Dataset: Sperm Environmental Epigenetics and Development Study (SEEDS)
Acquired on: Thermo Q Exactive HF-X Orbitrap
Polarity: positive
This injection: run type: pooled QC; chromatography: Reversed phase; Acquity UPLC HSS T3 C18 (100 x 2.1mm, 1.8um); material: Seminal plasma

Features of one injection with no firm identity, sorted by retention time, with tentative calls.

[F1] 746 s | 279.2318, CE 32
Peak: 149.024, Intensity: 1.00
Peak: 81.070, Intensity: 0.62 C6H9+
Peak: 95.086, Intensity: 0.60 C7H11+
Peak: 67.055, Intensity: 0.36 C5H7+
Peak: 109.101, Intensity: 0.28 C8H13+
Peak: 279.230, Intensity: 0.25 C18H31O2+ precursor
Peak: 107.086, Intensity: 0.23 C8H11+
Peak: 121.101, Intensity: 0.22 C9H13+
Peak: 123.117, Intensity: 0.22 C9H15+
Peak: 84.960, Intensity: 0.22
Peak: 233.073, Intensity: 0.21
Peak: 247.015, Intensity: 0.21
Peak: 235.013, Intensity: 0.20
Peak: 137.133, Intensity: 0.19 C10H17+
Peak: 177.128, Intensity: 0.18 C12H17O+
Peak: 93.070, Intensity: 0.18 C7H9+
Peak: 265.083, Intensity: 0.16
Peak: 229.195, Intensity: 0.16 C17H25+ loss of CH6O2
Peak: 201.046, Intensity: 0.15
Peak: 208.885, Intensity: 0.15
Peak: 135.117, Intensity: 0.15 C10H15+
Peak: 149.131, Intensity: 0.15
Assignment: Composition C18H31O2+; not identified further. Estimated probability 1.00.

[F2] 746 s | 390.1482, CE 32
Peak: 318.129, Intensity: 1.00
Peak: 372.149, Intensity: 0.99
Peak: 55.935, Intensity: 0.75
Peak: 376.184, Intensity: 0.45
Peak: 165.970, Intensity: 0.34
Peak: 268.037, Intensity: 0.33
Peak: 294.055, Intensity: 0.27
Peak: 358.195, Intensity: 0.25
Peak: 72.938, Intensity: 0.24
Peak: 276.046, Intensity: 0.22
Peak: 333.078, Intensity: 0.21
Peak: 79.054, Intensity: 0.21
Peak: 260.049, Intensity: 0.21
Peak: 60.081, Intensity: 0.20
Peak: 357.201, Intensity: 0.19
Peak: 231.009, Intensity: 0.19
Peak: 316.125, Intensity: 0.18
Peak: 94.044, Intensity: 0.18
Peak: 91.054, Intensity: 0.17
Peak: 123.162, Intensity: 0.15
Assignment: By mass alone: 91.054 C7H7+, 79.054 C6H7+, 60.081 C3H10N+. Often a marker: 91.054 (benzyl or tropylium); isomers are possible.

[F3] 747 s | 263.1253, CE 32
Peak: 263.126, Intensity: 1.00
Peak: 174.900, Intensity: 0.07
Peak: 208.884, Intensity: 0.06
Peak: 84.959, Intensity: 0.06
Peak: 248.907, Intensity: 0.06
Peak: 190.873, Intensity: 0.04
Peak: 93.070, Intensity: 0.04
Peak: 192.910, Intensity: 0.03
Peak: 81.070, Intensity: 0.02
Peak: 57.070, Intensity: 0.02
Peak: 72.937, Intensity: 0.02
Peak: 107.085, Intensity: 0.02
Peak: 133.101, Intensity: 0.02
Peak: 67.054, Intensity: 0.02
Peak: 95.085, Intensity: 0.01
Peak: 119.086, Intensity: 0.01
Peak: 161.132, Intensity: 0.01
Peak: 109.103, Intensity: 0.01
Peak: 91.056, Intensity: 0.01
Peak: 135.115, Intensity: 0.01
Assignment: Reads as inorganic or metal-containing ion. Estimated probability 0.80. The spectrum may be mixed.

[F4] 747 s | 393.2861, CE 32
Peak: 376.260, Intensity: 1.00 C21H34N3O3+ loss of NH3
Peak: 375.185, Intensity: 0.35
Peak: 305.185, Intensity: 0.08 C17H25N2O3+ loss of C4H12N2
Peak: 357.172, Intensity: 0.08
Peak: 302.187, Intensity: 0.07
Peak: 267.091, Intensity: 0.07
Peak: 241.076, Intensity: 0.05
Peak: 379.209, Intensity: 0.04
Peak: 285.102, Intensity: 0.04
Peak: 293.188, Intensity: 0.04
Peak: 223.065, Intensity: 0.04
Peak: 209.129, Intensity: 0.03
Peak: 321.139, Intensity: 0.03
Peak: 292.204, Intensity: 0.03
Peak: 57.070, Intensity: 0.03
Peak: 249.081, Intensity: 0.03
Peak: 331.158, Intensity: 0.02
Assignment: [M+NH4]+ of C21H33N3O3; best candidate, uncertain: CC(C)(C)C(=O)Nc1cc(NC(=O)C(C)(C)C)cc(NC(=O)C(C)(C)C)c1. A better scan would help confirm this. Estimated probability 0.61. The spectrum may be mixed.
Candidates for C21H33N3O3 [M+NH4]+, with the chance of each: 61% CC(C)(C)C(=O)Nc1cc(NC(=O)C(C)(C)C)cc(NC(=O)C(C)(C)C)c1 | 4% N-[3,5-bis(2-methylbutanoylamino)phenyl]-2-methylbutanamide, CCC(C)C(=O)Nc1cc(NC(=O)C(C)CC)cc(NC(=O)C(C)CC)c1 | 35% something else

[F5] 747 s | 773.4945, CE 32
Peak: 398.242, Intensity: 1.00 C21H33N3NaO3+
Assignment: [2M+Na]+ of C21H33N3O3; best candidate, uncertain: CC(C)(C)C(=O)Nc1cc(NC(=O)C(C)(C)C)cc(NC(=O)C(C)(C)C)c1. Another ion of the same compound would help confirm this. Estimated probability 0.69.

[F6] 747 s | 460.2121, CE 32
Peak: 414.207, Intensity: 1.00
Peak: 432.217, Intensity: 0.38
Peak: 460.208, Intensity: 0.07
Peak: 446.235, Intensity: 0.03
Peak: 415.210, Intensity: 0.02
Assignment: Mass differences fit CO to 432.217, CH2O2 to 414.207. Tentative formulas, best first: C28H30NO5+ (84% of fragment height). The first would be C28H29NO5 as [M+H]+. Under C28H30NO5+: main product ions: 432.217 C27H30NO4+, 414.207 C27H28NO3+.

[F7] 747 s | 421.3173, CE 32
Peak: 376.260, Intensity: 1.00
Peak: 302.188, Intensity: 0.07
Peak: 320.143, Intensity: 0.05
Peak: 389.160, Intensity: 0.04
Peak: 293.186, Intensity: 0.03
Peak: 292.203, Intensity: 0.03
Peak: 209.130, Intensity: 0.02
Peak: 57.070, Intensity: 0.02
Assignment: Mass differences fit C2H7N to 376.260. Tentative formulas, best first: C23H41N4O3+ (58% of fragment height). The first would be C23H40N4O3 as [M+H]+.

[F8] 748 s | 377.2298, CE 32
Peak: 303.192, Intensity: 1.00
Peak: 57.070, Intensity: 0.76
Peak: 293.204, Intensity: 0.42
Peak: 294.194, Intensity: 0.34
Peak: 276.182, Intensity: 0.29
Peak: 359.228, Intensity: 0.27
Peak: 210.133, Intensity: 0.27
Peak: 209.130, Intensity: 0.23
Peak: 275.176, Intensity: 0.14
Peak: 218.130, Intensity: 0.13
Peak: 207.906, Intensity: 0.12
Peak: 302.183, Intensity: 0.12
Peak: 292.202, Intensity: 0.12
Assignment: Composition C20H34NaO5+; not identified further. A better scan would help confirm this.

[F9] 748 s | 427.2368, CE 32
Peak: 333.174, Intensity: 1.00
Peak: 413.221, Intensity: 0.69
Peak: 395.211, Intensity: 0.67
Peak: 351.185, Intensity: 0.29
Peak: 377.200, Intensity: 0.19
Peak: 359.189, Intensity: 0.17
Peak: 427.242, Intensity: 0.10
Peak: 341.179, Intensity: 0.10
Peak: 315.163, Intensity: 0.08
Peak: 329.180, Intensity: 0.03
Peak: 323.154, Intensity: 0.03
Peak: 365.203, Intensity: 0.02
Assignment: Mass differences fit CH4O to 395.211. Tentative formulas, best first: C19H41O6P2+ (93% of fragment height). The first would be C19H40O6P2 as [M+H]+. Under C19H41O6P2+: fragment formulas: 413.221 C18H39O6P2+, 395.211 C18H37O5P2+, 377.200 C18H35O4P2+, 359.189 C18H33O3P2+, 351.185 C16H33O4P2+, 333.174 C16H31O3P2+.

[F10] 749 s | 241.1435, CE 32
Peak: 185.132, Intensity: 1.00
Peak: 171.117, Intensity: 0.99
Peak: 181.123, Intensity: 0.83 C11H17O2+ loss of C2H4O2
Peak: 199.149, Intensity: 0.83
Peak: 87.081, Intensity: 0.59 C5H11O+
Peak: 129.070, Intensity: 0.56 C10H9+
Peak: 143.086, Intensity: 0.50 C11H11+ loss of C2H10O4
Peak: 183.913, Intensity: 0.50
Peak: 155.070, Intensity: 0.30 C8H11O3+ loss of C5H10O
Peak: 161.133, Intensity: 0.28 C12H17+ loss of CH4O4
Peak: 229.004, Intensity: 0.23
Peak: 157.101, Intensity: 0.22 C12H13+ loss of CH8O4
Peak: 117.070, Intensity: 0.20 C9H9+
Peak: 69.070, Intensity: 0.20 C5H9+
Peak: 159.117, Intensity: 0.20 C12H15+ loss of CH6O4
Peak: 71.086, Intensity: 0.17 C5H11+
Peak: 227.024, Intensity: 0.16
Peak: 57.070, Intensity: 0.16 C4H9+
Peak: 153.128, Intensity: 0.16 C10H17O+ loss of C3H4O3
Peak: 201.923, Intensity: 0.15
Peak: 131.085, Intensity: 0.15 C10H11+
Peak: 105.034, Intensity: 0.13 C7H5O+
Assignment: Ion formula probably C13H21O4+. The call may need more than this one scan. Estimated probability 0.67.

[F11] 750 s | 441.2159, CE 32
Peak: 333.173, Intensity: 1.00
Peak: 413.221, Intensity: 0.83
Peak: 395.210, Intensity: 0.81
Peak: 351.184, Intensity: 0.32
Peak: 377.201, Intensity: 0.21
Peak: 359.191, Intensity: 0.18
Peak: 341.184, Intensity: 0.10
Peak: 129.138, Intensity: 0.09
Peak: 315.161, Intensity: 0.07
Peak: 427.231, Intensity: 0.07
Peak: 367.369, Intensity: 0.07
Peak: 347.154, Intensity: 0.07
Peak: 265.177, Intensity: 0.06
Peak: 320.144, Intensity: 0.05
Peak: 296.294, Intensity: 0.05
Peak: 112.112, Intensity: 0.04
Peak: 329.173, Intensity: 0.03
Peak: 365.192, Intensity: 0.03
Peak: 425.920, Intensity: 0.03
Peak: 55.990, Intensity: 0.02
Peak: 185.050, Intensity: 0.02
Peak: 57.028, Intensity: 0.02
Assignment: Mass differences fit CO to 413.221, CH2O2 to 395.210, CH2O2 + H2O to 377.201. By mass alone: 129.138 C7H17N2+.

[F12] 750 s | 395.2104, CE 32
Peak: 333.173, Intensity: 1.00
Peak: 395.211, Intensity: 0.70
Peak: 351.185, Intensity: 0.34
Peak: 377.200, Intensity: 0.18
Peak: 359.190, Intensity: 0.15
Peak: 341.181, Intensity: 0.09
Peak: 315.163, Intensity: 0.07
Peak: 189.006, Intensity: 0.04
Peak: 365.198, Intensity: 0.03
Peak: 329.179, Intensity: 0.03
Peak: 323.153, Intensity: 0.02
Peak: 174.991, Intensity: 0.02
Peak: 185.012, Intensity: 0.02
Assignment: Mass differences fit H2O to 377.200, 2 H2O to 359.190.

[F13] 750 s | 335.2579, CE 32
Peak: 303.232, Intensity: 1.00 C20H31O2+ loss of CH4O
Peak: 317.207, Intensity: 0.30
Peak: 299.198, Intensity: 0.28
Peak: 133.103, Intensity: 0.17
Peak: 119.086, Intensity: 0.17 C9H11+
Peak: 285.221, Intensity: 0.17 C20H29O+ loss of CH6O2
Peak: 147.117, Intensity: 0.16 C11H15+
Peak: 131.085, Intensity: 0.15 C10H11+
Peak: 69.070, Intensity: 0.15 C5H9+
Peak: 91.054, Intensity: 0.13 C7H7+
Peak: 105.070, Intensity: 0.13 C8H9+
Peak: 95.085, Intensity: 0.12 C7H11+
Peak: 159.117, Intensity: 0.12 C12H15+
Peak: 145.101, Intensity: 0.11 C11H13+
Peak: 81.070, Intensity: 0.10 C6H9+
Peak: 187.149, Intensity: 0.10
Peak: 93.069, Intensity: 0.10 C7H9+
Peak: 175.148, Intensity: 0.09 C13H19+
Peak: 67.054, Intensity: 0.09 C5H7+
Peak: 173.133, Intensity: 0.09 C13H17+
Peak: 107.086, Intensity: 0.08 C8H11+
Peak: 135.079, Intensity: 0.08
Assignment: Composition C21H35O3+; not identified further. A better scan would help confirm this. Estimated probability 0.98.

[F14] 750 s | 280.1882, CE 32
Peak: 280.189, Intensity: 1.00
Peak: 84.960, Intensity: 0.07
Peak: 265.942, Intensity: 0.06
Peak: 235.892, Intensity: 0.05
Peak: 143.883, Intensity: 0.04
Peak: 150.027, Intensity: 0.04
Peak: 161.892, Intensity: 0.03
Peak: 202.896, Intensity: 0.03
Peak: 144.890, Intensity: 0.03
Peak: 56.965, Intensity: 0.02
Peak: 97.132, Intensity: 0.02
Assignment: Reads as inorganic or metal-containing ion. Estimated probability 0.80.

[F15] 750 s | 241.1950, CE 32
Peak: 241.196, Intensity: 1.00 C18H25+ precursor
Peak: 171.117, Intensity: 0.17 C13H15+ loss of C5H10
Peak: 185.132, Intensity: 0.17 C14H17+ loss of C4H8
Peak: 183.913, Intensity: 0.16
Peak: 199.148, Intensity: 0.12 C15H19+ loss of C3H6
Peak: 129.070, Intensity: 0.11 C10H9+
Peak: 143.086, Intensity: 0.07 C11H11+ loss of C7H14
Peak: 229.004, Intensity: 0.06
Peak: 84.960, Intensity: 0.05
Peak: 227.027, Intensity: 0.05
Peak: 159.117, Intensity: 0.05 C12H15+ loss of C6H10
Peak: 201.923, Intensity: 0.05
Peak: 161.133, Intensity: 0.05 C12H17+ loss of C6H8
Peak: 182.942, Intensity: 0.05
Peak: 157.101, Intensity: 0.04 C12H13+ loss of C6H12
Peak: 105.033, Intensity: 0.04
Peak: 208.983, Intensity: 0.04
Peak: 181.123, Intensity: 0.03
Peak: 99.080, Intensity: 0.03
Peak: 87.080, Intensity: 0.03
Peak: 209.117, Intensity: 0.03
Peak: 227.939, Intensity: 0.03
Assignment: Ion formula probably C18H25+. Estimated probability 0.76.

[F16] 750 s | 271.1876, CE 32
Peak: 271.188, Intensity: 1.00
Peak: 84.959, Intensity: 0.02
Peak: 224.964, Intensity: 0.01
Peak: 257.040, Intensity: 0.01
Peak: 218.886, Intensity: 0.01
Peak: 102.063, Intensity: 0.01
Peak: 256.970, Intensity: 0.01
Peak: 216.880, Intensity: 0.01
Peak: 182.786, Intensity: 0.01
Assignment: Ion formula probably C19H25O+. What was isolated is the M+2 isotope of that ion.

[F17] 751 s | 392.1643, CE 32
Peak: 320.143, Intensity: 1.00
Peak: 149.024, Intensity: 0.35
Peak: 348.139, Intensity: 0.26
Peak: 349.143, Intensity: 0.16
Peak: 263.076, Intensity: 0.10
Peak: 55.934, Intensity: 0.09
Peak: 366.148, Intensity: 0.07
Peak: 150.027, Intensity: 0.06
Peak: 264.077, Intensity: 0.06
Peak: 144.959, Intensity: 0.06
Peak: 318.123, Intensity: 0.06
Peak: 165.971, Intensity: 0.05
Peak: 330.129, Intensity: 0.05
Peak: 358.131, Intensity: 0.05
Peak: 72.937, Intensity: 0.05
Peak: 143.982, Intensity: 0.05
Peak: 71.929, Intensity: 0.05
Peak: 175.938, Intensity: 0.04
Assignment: Tentative formulas, best first: C19H26N3O4S+ (57% of fragment height).

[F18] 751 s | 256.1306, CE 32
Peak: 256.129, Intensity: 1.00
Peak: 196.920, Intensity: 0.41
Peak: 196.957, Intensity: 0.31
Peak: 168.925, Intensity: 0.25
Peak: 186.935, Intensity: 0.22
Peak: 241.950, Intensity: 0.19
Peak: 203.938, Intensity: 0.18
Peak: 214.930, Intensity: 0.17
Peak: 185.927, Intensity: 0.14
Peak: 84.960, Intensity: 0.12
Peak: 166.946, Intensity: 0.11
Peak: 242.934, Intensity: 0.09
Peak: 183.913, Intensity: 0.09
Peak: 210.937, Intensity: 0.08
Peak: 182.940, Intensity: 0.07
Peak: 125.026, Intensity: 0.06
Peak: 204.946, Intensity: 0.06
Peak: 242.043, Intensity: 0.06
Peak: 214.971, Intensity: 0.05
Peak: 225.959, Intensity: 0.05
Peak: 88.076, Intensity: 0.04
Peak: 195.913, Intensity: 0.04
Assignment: Reads as inorganic or metal-containing ion. Estimated probability 0.80.

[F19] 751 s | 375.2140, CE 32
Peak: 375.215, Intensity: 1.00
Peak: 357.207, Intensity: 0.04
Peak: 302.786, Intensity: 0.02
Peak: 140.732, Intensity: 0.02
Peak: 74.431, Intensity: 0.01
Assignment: Composition C20H32NaO5+; not identified further. A better scan would help confirm this.

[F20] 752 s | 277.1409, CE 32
Peak: 277.141, Intensity: 1.00 C14H22NaO4+ precursor
Peak: 208.883, Intensity: 0.60
Peak: 93.070, Intensity: 0.48 C7H9+
Peak: 171.140, Intensity: 0.37
Peak: 149.132, Intensity: 0.34 C11H17+
Peak: 121.102, Intensity: 0.34 C9H13+
Peak: 235.170, Intensity: 0.34
Peak: 107.085, Intensity: 0.33 C8H11+
Peak: 72.937, Intensity: 0.29
Peak: 135.118, Intensity: 0.29 C10H15+
Peak: 190.872, Intensity: 0.28
Peak: 81.070, Intensity: 0.26 C6H9+
Peak: 84.960, Intensity: 0.24
Peak: 161.132, Intensity: 0.24 C12H17+
Peak: 95.085, Intensity: 0.21 C7H11+
Peak: 163.148, Intensity: 0.19 C12H19+
Peak: 147.117, Intensity: 0.18 C11H15+
Peak: 236.878, Intensity: 0.18
Peak: 109.101, Intensity: 0.17 C8H13+
Peak: 133.101, Intensity: 0.17 C10H13+
Peak: 105.070, Intensity: 0.17 C8H9+
Peak: 119.086, Intensity: 0.16 C9H11+
Assignment: Ion C14H22NaO4+, likely [M+Na]+ of C14H22O4; structure open. A better scan would help confirm this. Estimated probability 0.84. The spectrum may be mixed.

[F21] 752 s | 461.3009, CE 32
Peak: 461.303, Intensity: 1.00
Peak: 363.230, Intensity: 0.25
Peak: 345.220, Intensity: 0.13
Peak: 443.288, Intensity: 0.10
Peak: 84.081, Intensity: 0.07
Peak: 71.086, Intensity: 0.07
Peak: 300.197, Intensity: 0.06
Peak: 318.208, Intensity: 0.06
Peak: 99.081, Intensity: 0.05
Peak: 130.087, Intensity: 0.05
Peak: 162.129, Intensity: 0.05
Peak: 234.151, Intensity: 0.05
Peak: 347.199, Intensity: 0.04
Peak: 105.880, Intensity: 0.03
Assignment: By mass alone: 84.081 C5H10N+, 71.086 C5H11+. Often a marker: 84.081 (lysine or pipecolate immonium); isomers are possible.

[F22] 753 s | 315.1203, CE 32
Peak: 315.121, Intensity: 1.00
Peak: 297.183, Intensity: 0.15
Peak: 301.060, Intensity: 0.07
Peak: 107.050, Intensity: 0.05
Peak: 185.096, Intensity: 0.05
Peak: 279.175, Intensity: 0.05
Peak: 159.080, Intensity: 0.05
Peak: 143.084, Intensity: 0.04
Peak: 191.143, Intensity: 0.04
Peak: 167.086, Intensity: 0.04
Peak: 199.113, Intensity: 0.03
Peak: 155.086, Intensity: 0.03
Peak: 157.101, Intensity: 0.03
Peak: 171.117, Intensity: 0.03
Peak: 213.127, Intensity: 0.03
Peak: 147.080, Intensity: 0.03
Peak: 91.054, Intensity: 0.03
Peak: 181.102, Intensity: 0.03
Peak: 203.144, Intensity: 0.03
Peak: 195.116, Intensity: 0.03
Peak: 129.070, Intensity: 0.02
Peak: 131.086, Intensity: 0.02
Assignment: By mass alone: 171.117 C13H15+, 155.086 C12H11+, 131.086 C10H11+, 129.070 C10H9+, 107.050 C7H7O+, 91.054 C7H7+. Often a marker: 91.054 (benzyl or tropylium); isomers are possible.
